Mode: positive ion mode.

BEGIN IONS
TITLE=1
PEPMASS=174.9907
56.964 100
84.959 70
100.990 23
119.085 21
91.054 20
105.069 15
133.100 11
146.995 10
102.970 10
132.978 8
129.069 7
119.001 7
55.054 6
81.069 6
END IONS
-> Neutral losses: CO to 146.995, C2H2O3 to 100.990. RT 292 s.

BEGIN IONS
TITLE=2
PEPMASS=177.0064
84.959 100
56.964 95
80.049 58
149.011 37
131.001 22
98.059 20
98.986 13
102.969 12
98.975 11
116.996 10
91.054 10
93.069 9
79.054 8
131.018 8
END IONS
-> Likely calcium adduct ion: CaC4H9O5+. (p = 0.90). RT 292 s.

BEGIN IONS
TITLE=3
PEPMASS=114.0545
68.049 100 C4H6N+ loss of CH2O2
114.054 96 C5H8NO2+ precursor
86.071 28
71.032 20
86.059 18 C4H8NO+ loss of CO
55.054 18 C4H7+ loss of CHNO2
97.011 17
70.065 16 C4H8N+ loss of CO2
69.069 13
58.065 12 C3H8N+ loss of C2O2
72.044 12 C3H6NO+ loss of C2H2O
55.017 12 C3H3O+ loss of C2H5NO
84.080 11
70.028 11 C3H4NO+ loss of C2H4O
END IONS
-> Ion C5H8NO2+, likely [M+H]+ of C5H7NO2; structure open. (p = 0.87). RT 292 s.

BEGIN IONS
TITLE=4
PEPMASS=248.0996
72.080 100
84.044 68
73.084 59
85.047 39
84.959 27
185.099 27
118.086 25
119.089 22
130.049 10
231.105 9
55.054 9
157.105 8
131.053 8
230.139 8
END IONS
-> Fragments with one fitting formula: 130.049 C5H8NO3+, 118.086 C5H12NO2+, 84.044 C4H6NO+, 72.080 C4H10N+, 55.054 C4H7+. Possible markers: 84.044 (glutamate or glutamine fragment). RT 293 s.

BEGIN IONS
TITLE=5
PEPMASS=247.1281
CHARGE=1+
72.080 100 C4H10N+ valine immonium
84.044 65 C4H6NO+
118.086 30 C5H12NO2+
184.096 19 C9H14NO3+ loss of CH5NO2
130.049 12 C5H8NO3+
230.102 6
55.054 6 C4H7+
156.101 5 C8H14NO2+ loss of C2H5NO3
84.959 3
56.049 2
102.054 2
98.975 2
56.964 2
121.100 2
END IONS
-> Likely gamma-glutamylvaline, CC(C)C(NC(=O)CCC(N)C(=O)O)C(=O)O (C10H18N2O5, [M+H]+). (p = 0.71). RT 293 s.
Chance of each structure for C10H18N2O5 [M+H]+: 0.71 gamma-glutamylvaline, CC(C)C(NC(=O)CCC(N)C(=O)O)C(=O)O | 0.04 2-amino-5-[[(1S)-1-carboxybutyl]amino]-5-oxopentanoic acid, CCCC(NC(=O)CCC(N)C(=O)O)C(=O)O | 0.25 not listed

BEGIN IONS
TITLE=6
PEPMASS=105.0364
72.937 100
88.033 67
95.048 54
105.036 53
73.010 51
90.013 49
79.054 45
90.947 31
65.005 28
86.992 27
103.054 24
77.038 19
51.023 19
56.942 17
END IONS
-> Neutral losses: CH4O to 73.010. RT 293 s.

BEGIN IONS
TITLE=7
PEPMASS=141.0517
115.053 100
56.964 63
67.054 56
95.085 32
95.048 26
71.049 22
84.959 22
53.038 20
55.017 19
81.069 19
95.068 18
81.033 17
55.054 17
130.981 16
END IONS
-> Ion C7H9O3+, likely [M+H]+ of C7H8O3; structure open. RT 294 s.

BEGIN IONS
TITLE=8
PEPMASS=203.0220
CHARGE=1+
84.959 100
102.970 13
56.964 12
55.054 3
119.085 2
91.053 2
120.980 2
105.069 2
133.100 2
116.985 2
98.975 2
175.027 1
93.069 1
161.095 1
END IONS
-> Likely calcium adduct ion: CaC6H11O5+. (p = 0.57). RT 295 s.

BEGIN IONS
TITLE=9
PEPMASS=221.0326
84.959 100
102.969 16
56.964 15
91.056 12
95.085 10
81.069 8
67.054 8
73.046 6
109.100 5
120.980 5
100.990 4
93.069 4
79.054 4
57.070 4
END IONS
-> Likely calcium adduct ion: CaC6H13O6+. (p = 0.55). RT 295 s.

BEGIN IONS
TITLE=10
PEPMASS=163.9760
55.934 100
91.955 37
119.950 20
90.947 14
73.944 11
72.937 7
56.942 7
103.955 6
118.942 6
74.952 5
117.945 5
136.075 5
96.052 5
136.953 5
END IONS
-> Reads as inorganic or metal-containing ion. (p = 0.80). RT 295 s.

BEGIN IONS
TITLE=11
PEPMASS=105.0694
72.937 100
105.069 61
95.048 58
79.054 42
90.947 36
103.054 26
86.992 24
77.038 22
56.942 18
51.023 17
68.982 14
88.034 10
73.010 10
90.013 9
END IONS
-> Ion formula probably C8H9+. Much of the strong signal is not assigned to this ion. RT 295 s.

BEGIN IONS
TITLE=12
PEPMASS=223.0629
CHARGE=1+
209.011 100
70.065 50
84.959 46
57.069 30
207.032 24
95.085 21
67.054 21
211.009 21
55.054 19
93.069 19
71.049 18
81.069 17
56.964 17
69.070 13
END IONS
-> Fragments with one fitting formula: 95.085 C7H11+, 93.069 C7H9+, 81.069 C6H9+, 71.049 C4H7O+, 70.065 C4H8N+, 69.070 C5H9+, 67.054 C5H7+, 57.069 C4H9+, 55.054 C4H7+. Possible markers: 70.065 (proline immonium). RT 296 s.

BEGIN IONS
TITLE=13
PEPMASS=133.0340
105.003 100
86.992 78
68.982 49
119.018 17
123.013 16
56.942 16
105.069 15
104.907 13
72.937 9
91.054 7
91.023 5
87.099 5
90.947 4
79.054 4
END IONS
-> Likely magnesium adduct ion: MgC3H9O4+. (p = 0.97). RT 297 s.

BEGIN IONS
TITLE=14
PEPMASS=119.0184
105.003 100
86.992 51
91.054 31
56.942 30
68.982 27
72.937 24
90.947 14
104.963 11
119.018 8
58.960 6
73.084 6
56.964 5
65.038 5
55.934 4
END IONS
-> Likely magnesium adduct ion: MgC2H7O4+. (p = 0.87). RT 297 s.

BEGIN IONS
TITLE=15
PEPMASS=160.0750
118.064 100 C8H8N+ loss of C2H2O
132.080 49 C9H10N+ loss of CO
160.075 43 C10H10NO+ precursor
130.064 32 C9H8N+ loss of CH2O
117.057 32 C8H7N+•
114.091 29
115.054 19 C9H7+ loss of CH3NO
72.080 15
131.072 13 C9H9N+•
70.065 11
91.054 10 C7H7+ loss of C3H3NO
131.981 8
100.075 7
142.086 7
END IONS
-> Likely Indole-3-acetaldehyde, O=CCc1c[nH]c2ccccc12 or a close isomer (C10H9NO, [M+H]+). (p = 0.74). RT 297 s.
Chance of each structure for C10H9NO [M+H]+: 0.19 Indole-3-acetaldehyde, O=CCc1c[nH]c2ccccc12 | 0.81 not listed

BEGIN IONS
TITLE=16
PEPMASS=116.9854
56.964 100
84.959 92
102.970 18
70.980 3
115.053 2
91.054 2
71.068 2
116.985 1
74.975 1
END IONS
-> Reads as inorganic or metal-containing ion. (p = 0.80). RT 298 s.

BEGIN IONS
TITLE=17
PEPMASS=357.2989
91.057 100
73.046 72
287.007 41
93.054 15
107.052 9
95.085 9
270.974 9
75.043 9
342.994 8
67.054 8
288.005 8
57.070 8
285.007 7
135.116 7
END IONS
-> Ion formula probably C21H41O4+. Much of the strong signal is not assigned to this ion. RT 298 s.

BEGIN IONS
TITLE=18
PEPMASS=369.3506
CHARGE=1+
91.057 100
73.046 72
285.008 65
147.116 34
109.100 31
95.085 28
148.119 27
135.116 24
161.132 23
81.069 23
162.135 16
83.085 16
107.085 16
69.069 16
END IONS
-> Composition C27H45+; not identified further. A better scan would help confirm this. Much of the strong signal is not assigned to this ion. RT 299 s.

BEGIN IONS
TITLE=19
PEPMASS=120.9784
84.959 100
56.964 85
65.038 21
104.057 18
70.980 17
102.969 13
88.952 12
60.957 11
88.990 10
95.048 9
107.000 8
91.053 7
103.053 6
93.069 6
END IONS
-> Neutral losses: CH4O to 88.952, C2H4O2 to 60.957. RT 299 s.

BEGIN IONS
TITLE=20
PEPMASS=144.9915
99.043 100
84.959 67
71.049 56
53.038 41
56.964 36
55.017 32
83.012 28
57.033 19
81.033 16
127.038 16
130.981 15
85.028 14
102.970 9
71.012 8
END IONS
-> Fragments with one fitting formula: 83.012 C4H3O2+, 71.012 C3H3O2+. RT 300 s.

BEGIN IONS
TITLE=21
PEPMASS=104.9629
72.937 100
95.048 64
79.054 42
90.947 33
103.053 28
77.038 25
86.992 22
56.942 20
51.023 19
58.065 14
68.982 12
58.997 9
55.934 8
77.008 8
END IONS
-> Neutral losses: CH4O to 72.937. RT 300 s.

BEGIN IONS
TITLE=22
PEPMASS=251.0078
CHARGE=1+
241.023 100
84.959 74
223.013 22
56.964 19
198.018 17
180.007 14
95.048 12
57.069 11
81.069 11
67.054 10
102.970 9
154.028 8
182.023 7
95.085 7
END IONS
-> Likely calcium adduct ion: CaC7H7N4O4+. (p = 0.51). RT 300 s.

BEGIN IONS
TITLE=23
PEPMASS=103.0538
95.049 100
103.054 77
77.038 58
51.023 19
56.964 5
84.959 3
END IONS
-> Composition C8H7+; not identified further. Possibly formed in the source. RT 301 s.

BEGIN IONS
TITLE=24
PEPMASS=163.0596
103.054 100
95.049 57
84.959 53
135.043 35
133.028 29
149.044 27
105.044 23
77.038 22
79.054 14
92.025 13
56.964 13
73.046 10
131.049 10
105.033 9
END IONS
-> Ion formula probably C6H11O5+. Much of the strong signal is not assigned to this ion. RT 301 s.

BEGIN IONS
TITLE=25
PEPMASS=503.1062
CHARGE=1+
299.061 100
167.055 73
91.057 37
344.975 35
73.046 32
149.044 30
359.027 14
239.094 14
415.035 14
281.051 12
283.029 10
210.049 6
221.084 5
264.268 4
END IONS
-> Fragments with one fitting formula: 167.055 C6H7N4O2+, 149.044 C6H5N4O+. RT 302 s.

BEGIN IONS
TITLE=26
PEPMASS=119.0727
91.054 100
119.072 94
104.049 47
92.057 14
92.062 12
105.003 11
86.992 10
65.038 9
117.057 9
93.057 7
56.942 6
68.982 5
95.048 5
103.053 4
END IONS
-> Neutral losses: HCN to 92.062. Fragments with one fitting formula: 104.049 C7H6N+, 91.054 C7H7+, 65.038 C5H5+. Possible markers: 91.054 (benzyl or tropylium). RT 302 s.

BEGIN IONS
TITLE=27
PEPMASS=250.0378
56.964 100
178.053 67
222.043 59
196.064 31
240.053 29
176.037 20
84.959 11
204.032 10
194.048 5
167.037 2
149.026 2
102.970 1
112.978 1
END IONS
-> Likely calcium adduct ion: CaC10H12NO4+. (p = 0.94). RT 303 s.

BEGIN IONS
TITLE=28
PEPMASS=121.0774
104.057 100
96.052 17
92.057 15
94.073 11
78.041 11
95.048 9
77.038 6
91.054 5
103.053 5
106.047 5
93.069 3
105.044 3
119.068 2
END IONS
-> Fragments with one fitting formula: 77.038 C6H5+. RT 303 s.

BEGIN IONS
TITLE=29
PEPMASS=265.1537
120.080 100 C8H10N+
100.075 18 C5H10NO+
166.085 16 C9H12NO2+ loss of C5H9NO
69.069 5 C5H9+
103.053 5 C8H7+
95.085 4
81.069 4
83.085 4
93.069 4
55.054 3
57.069 3
67.054 3
131.048 3
98.975 2
END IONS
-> [M+H]+ of C14H20N2O3; a weak lead is 2-(5-aminopentanoylamino)-3-phenylpropanoic acid, NCCCCC(=O)NC(Cc1ccccc1)C(=O)O or something close to it. (p = 0.51). RT 303 s.
Chance of each structure for C14H20N2O3 [M+H]+: 0.23 2-(5-aminopentanoylamino)-3-phenylpropanoic acid, NCCCCC(=O)NC(Cc1ccccc1)C(=O)O | 0.11 2-(4-aminopentanoylamino)-3-phenylpropanoic acid, CC(N)CCC(=O)NC(Cc1ccccc1)C(=O)O | 0.04 2-[(4-amino-2-methylbutanoyl)amino]-3-phenylpropanoic acid, CC(CCN)C(=O)NC(Cc1ccccc1)C(=O)O | 0.62 not listed

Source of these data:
Organism: Homo sapiens
MS platform: Orbitrap Fusion Lumos
Material: plasma (NIST SRM 1950)
Method: C18 HSS T3, positive mode
Extract: cold ethanol protein precipitation
Project: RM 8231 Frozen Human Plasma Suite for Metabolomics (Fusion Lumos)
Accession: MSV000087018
